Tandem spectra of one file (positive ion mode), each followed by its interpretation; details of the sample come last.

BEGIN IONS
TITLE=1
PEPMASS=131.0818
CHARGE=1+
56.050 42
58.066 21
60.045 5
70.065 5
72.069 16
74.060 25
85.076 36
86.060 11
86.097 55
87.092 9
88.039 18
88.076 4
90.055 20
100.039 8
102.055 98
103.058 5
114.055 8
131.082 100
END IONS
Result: Precursor loses CH3NO to 86.060, CH2O2 to 85.076, C2H5NO2 to 56.050. Main product ions: 102.055 C4H8NO2+, 56.050 C3H6N+. Ion C5H11N2O2+, likely [M+H]+ of C5H10N2O2; structure open. Observed at 1.3 min.
Possible structures for C5H10N2O2 [M+H]+ (probability): 2-imidazolidin-1-ylacetic acid, O=C(O)CN1CCNC1, p=26%; something else, p=74%

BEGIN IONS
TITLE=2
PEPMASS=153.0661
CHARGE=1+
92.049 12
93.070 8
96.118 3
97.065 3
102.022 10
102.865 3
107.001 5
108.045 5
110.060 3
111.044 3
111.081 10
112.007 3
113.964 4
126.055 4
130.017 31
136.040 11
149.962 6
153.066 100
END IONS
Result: Precursor loses NH3 to 136.040, HCN to 126.055, HNCO to 110.060, CH3NO to 108.045. Assigned ions: 136.040 C7H6NO2+, 126.055 C6H8NO2+, 108.045 C6H6NO+, 92.049 C6H6N+. Ion C7H9N2O2+, likely [M+H]+ of C7H8N2O2; structure open. Observed at 1.3 min.

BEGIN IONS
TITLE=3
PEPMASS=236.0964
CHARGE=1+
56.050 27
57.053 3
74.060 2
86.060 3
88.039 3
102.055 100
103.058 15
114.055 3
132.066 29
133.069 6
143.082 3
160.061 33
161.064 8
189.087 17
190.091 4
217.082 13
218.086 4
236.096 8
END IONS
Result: [M+H]+ of C8H14N2O6; best candidate, uncertain: Ethylenediaminetriacetic acid, O=C(O)CNCCN(CC(=O)O)CC(=O)O. The selected precursor is its M+1 isotope peak. Observed at 1.4 min.

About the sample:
Sample origin: Rattus norvegicus
Acquired on: Q Exactive
This injection: sex: female
Project: Nicotine Feeding Response Metabolomics
MassIVE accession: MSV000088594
